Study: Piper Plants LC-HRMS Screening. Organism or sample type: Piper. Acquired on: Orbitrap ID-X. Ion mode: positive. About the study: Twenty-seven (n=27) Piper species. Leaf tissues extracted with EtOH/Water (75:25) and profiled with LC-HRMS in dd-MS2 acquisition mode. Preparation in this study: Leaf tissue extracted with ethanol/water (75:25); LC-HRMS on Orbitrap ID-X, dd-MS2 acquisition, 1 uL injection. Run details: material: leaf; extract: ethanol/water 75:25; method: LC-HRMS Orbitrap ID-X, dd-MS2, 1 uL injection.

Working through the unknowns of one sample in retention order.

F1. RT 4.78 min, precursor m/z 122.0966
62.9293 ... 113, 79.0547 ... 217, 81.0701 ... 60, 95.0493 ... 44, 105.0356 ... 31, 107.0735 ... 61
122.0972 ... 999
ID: Ion C8H12N+, likely [M+H]+ of C8H11N; structure open. Class: Pyridines and derivatives.
Assigned peaks: 79.0547 C6H7+ loss of C2H5N | 81.0701 C6H9+ loss of C2H3N | 107.0735 C7H9N+• | 122.0972 precursor
Structure candidates for C8H11N [M+H]+, most likely first: 2,4,6-Trimethylpyridine, Cc1cc(C)nc(C)c1 (0.43) | 2,3,6-trimethylpyridine, Cc1ccc(C)c(C)n1 (0.04) | something else (0.53)

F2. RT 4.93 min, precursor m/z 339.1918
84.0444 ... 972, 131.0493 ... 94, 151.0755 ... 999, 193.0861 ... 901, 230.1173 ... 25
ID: Ion formula probably C17H27N2O5+.
Assigned peaks: 84.0444 C4H6NO+ | 131.0493 C9H7O+ | 151.0755 C9H11O2+ | 193.0861 C11H13O3+

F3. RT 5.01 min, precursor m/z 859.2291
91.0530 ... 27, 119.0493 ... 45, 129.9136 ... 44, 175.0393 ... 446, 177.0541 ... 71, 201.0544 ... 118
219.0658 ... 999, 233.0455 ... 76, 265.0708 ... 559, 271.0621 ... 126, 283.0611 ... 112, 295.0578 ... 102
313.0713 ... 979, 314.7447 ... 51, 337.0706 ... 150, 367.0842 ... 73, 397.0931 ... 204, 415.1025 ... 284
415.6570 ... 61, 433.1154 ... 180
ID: Ion formula probably C40H43O21+.
Assigned peaks: 119.0493 C8H7O+ | 175.0393 C10H7O3+ | 177.0541 C10H9O3+ | 201.0544 C12H9O3+ | 219.0658 C12H11O4+ | 265.0708 C13H13O6+ | 313.0713 C17H13O6+ | 337.0706 C19H13O6+ | 415.1025 C21H19O9+
